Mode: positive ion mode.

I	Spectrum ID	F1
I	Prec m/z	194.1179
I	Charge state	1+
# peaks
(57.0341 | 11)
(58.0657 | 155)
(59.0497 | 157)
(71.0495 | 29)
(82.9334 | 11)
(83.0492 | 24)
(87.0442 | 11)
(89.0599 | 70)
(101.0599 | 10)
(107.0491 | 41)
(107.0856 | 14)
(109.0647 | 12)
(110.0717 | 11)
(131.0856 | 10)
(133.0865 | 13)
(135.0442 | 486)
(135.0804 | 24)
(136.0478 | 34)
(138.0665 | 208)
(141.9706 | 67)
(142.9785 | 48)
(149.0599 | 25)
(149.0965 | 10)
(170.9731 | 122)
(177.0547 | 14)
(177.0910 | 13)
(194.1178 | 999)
C11H16NO2+; most likely C11H15NO2 as [M+H]+. No structure assigned. Retention 8.3 min.
Peak formulas, by exact mass: 194.1178 precursor; 149.0599 C9H9O2+; 135.0804 C9H11O+; 135.0442 C8H7O2+; 107.0491 C7H7O+; 83.0492 C5H7O+; 71.0495 C4H7O+; 59.0497 C3H7O+; 58.0657 C3H8N+
Ranked candidates: (4-carboxyphenyl)methyl-trimethylazanium, C[N+](C)(C)Cc1ccc(C(=O)O)cc1 as [M]+ 0.04; 4-(2-aminobutyl)benzoic acid, CCC(N)Cc1ccc(C(=O)O)cc1 as [M+H]+ 0.04; 1,3-Benzodioxolylbutanamine, CCC(N)Cc1ccc2c(c1)OCO2 as [M+H]+ 0.04; something else 0.88

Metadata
Organism or sample type: Homo sapiens
Instrument: Q Exactive
Method: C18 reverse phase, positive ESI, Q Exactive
Material: arm skin swab
Time: day 1
Extract: ethanol-water (9:1)
Tags: SEED, untargeted metabolomics, fecal
